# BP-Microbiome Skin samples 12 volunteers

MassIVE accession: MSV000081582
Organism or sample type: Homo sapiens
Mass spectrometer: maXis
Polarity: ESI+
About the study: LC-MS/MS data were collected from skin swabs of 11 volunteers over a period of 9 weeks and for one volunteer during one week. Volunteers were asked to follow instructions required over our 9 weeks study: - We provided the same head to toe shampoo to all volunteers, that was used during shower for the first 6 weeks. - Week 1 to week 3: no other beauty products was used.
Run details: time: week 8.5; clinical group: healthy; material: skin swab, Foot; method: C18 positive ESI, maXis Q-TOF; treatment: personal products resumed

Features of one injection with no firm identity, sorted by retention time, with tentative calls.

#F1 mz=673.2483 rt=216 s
strong (>30%): 181.0492 [C9H9O4+] 151.0391 [C8H7O3+] 313.0899 152.0441 182.0527 169.0500 [C8H9O4+]
medium (5-30%): 295.0916 [C16H16NaO4+] 197.1353 423.1631 269.0556 [C17H10NaO2+] 315.1242 [C18H19O5+] 261.0904 140.1122 327.1536 [C18H24NaO4+] 343.1039 [C15H19O9+] 325.0865 344.0992 665.6469
What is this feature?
Ion formula probably C32H42NaO14+. A better scan would help confirm this.

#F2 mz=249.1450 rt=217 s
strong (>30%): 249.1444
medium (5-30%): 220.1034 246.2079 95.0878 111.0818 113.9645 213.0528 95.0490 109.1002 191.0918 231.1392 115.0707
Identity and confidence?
Ion formula probably C13H22NaO3+. This ion alone may not settle the call.

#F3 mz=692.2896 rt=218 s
strong (>30%): 151.0410 313.0906 [C14H17O8+]
medium (5-30%): 295.0830 223.0953 [C12H15O4+] 152.0466 252.0662 [C15H10NO3+] 611.3566 265.0855 [C17H13O3+] 332.1617 561.3190 223.0745 [C15H11O2+] 461.1358 465.2860 [C26H41O7+] 139.0857 169.0476 125.0584 [C7H9O2+] 383.1163 [C14H23O12+] 225.1071
Best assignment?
Ion formula probably C34H46NO14+.

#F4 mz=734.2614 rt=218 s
strong (>30%): 181.0501 [C9H9O4+] 461.2980 153.0508 182.0546 278.1640 328.0657 [C13H14NO9+]
medium (5-30%): 281.1061 283.0961 [C17H15O4+] 549.1724 107.0501 [C7H7O+] 441.1644 719.3376 201.0849 157.0934 253.1468 288.0614 651.9822 199.0630
Which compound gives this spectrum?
Ion formula probably C35H44NO16+. A better scan would help confirm this.

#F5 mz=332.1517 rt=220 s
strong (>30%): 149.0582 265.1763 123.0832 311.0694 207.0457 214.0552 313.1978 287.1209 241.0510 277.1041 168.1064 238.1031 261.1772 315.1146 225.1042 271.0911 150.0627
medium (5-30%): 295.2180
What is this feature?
Ion formula probably C18H22NO5+. A better scan would help confirm this. Some main peaks are unassigned, so the spectrum may be mixed.

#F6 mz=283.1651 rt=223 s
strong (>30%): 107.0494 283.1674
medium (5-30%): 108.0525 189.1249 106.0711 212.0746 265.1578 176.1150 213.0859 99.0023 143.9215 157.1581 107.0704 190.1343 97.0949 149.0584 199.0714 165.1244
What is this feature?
Formula candidates: C14H23N2O4+ (score 0.55, explains 53%). Top candidate: [M+H]+ of C14H22N2O4. Under C14H23N2O4+: fragments: 213.0859 C9H13N2O4+, 199.0714 C8H11N2O4+, 165.1244 C6H17N2O3+, 157.1581 C10H21O+, 149.0584 C9H9O2+, 107.0704 C4H11O3+, 107.0494 C7H7O+.

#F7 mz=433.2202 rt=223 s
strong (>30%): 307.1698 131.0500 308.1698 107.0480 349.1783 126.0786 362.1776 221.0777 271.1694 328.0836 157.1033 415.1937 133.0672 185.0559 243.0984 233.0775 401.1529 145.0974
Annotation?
Ion formula probably C24H33O7+. A better scan would help confirm this. Some main peaks are unassigned, so the spectrum may be mixed.

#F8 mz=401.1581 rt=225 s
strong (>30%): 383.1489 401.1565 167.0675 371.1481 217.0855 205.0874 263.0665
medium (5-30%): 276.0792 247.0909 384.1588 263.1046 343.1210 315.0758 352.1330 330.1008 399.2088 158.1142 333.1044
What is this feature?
Ion formula probably C22H25O7+. A better scan would help confirm this.

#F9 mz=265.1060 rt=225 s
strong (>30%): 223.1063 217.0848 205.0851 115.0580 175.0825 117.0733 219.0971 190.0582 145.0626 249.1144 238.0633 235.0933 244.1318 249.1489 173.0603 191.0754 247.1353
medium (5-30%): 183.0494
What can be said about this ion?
Ion formula probably C14H17O5+. A better scan would help confirm this. Some main peaks are unassigned, so the spectrum may be mixed.

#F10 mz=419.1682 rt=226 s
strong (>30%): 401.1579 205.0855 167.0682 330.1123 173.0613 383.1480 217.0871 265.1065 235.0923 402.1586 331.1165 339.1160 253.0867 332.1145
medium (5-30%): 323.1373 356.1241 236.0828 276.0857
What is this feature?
[M+H]+ of C22H26O8; best candidate, uncertain: syringaresinol, COc1cc(C2OCC3C(c4cc(OC)c(O)c(OC)c4)OCC23)cc(OC)c1O.

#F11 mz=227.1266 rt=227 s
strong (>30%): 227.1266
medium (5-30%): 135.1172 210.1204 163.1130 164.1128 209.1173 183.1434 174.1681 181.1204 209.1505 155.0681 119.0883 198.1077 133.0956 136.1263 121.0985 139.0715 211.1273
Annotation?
Ion formula probably C12H19O4+.

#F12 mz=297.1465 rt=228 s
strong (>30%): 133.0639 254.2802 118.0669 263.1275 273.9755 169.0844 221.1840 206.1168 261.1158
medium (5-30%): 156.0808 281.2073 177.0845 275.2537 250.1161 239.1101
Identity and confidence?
Ion formula probably C19H21O3+. A better scan would help confirm this. Some main peaks are unassigned, so the spectrum may be mixed.

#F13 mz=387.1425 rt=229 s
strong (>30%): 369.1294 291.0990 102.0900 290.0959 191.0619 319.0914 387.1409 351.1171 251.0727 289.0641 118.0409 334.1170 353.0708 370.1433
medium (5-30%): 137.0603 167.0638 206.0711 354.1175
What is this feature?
Ion formula probably C21H23O7+. A better scan would help confirm this. Some main peaks are unassigned, so the spectrum may be mixed.

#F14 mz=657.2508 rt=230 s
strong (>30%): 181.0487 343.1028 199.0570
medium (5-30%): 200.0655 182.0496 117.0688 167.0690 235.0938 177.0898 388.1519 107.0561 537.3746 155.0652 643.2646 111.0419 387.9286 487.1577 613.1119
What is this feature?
Ion formula probably C34H41O13+. This ion alone may not settle the call.

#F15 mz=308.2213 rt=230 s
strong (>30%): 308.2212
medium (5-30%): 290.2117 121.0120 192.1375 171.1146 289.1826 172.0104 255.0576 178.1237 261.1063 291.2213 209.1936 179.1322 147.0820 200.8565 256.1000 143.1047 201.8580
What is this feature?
Ion formula C18H30NO3+; adduct and structure open. A better scan would help confirm this.

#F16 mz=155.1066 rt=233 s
strong (>30%): 155.1061 [C9H15O2+ (precursor)] 95.0853 [C7H11+ loss of C2H4O2] 99.0791 [C6H11O+ loss of C3H4O] 137.0955 [C9H13O+ loss of H2O] 119.0835
medium (5-30%): 109.1038 85.0274 [C4H5O2+ loss of C5H10] 91.0565 107.0891 121.0995 93.0708 [C7H9+ loss of C2H6O2] 117.0732 127.1097 113.0663 138.1004 131.9732 96.0867 95.0489 [C6H7O+ loss of C3H8O]
Identity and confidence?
Ion C9H15O2+, likely [M+H]+ of C9H14O2; structure open.

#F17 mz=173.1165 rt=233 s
strong (>30%): 155.1055 [C9H15O2+ loss of H2O] 137.0930 109.1018 [C8H13+ loss of CH2O2 + H2O]
medium (5-30%): 122.1365 95.0901 93.0669 99.0795 [C6H11O+ loss of C3H6O2] 127.1164 113.0611 [C6H9O2+ loss of C3H8O] 91.0537 [C7H7+ loss of C2H10O3] 148.9832 110.1012 119.0842 [C9H11+ loss of 3 H2O] 151.1457 161.1280 156.1116 156.0883
What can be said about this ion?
Ion C9H17O3+, likely [M+H]+ of C9H16O3; structure open.
Possible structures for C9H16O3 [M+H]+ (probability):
- 4-oxononanoic acid, CCCCCC(=O)CCC(=O)O 0.05
- FA 9:1+1O, O=CCCCCCCCC(=O)O 0.05
- something else 0.90

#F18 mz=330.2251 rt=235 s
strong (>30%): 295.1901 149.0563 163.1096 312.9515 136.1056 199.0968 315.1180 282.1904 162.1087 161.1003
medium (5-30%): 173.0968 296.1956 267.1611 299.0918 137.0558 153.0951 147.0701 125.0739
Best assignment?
Ion formula probably C17H32NO5+. A better scan would help confirm this. Some main peaks are unassigned, so the spectrum may be mixed.

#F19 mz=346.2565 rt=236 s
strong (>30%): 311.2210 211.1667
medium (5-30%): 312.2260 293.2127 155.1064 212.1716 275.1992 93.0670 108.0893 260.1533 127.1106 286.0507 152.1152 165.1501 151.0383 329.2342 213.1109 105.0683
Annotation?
Ion formula probably C18H36NO5+. A better scan would help confirm this. Some main peaks are unassigned, so the spectrum may be mixed.

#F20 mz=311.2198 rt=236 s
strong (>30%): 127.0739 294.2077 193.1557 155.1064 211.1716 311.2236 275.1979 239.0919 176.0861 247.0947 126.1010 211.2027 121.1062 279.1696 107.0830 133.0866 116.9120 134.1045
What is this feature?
Ion formula probably C18H31O4+. A better scan would help confirm this. Some main peaks are unassigned, so the spectrum may be mixed.

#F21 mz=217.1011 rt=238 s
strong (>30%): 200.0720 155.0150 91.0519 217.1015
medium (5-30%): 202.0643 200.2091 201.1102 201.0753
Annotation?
Ion formula probably C9H17N2O2S+. This ion alone may not settle the call. Some main peaks are unassigned, so the spectrum may be mixed.

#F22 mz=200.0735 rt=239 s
strong (>30%): 200.0733 [C9H14NO2S+ (precursor)] 155.0148 [C7H7O2S+ loss of C2H7N]
medium (5-30%): 115.9788 [C3H2NO2S+ loss of C6H12] 109.0638 [C7H9O+ loss of C2H5NOS] 177.0053 91.0528 [C7H7+] 185.0803 167.1385 155.0409 106.0405 150.0967 156.0200 127.0761 [C7H11O2+ loss of C2H3NS] 126.0541 [C6H8NO2+ loss of C3H6S] 119.0671 143.0524 [C7H11OS+ loss of C2H3NO] 183.0978 157.0286
What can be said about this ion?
Ion C9H14NO2S+, likely [M+H]+ of C9H13NO2S; structure open.
Possible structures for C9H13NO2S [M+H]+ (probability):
- N-Ethyl-o-toluenesulfonamide, CCNS(=O)(=O)c1ccccc1C 0.18
- Ethyl tosylamide, CCNS(=O)(=O)c1ccc(C)cc1 0.14
- something else 0.68

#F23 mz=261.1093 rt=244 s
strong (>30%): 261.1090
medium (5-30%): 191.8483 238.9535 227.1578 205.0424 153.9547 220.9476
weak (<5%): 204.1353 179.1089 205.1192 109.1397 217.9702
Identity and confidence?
Ion formula probably C13H18NaO4+. A better scan would help confirm this.

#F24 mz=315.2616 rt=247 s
strong (>30%): 212.2005 [C13H26NO+]
medium (5-30%): 315.2582 212.2382 [C14H30N+] 313.1645 237.2449 213.2017 149.0634 85.0653 [C5H9O+] 214.1656 141.0857 160.9994 186.0769 75.9157 312.1220 284.1105 245.1890
weak (<5%): 210.9283 289.8998
What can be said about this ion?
Ion formula C17H35N2O3+; adduct and structure open. A better scan would help confirm this.
Possible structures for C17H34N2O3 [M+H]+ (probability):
- 2-[3-(decanoylamino)propyl-dimethylazaniumyl]acetate, CCCCCCCCCC(=O)NCCC[N+](C)(C)CC(=O)[O-] 0.43
- something else 0.57

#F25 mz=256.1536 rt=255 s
strong (>30%): 163.0747 [C10H11O2+ loss of C3H11NO2] 239.1262 [C13H19O4+ loss of NH3] 117.0892
medium (5-30%): 105.0336 [C7H5O+] 164.0786 240.1272 106.0343 123.0443 [C7H7O2+] 131.1101 99.0775 235.0879 238.0477 128.0078 140.0815
weak (<5%): 241.1310 165.0774 153.0901 [C9H13O2+] 131.1442 [C8H19O+]
Annotation?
Ion C13H22NO4+, likely [M+NH4]+ of C13H18O4; structure open. Likely class: Benzene and substituted derivatives. A better scan would help confirm this.
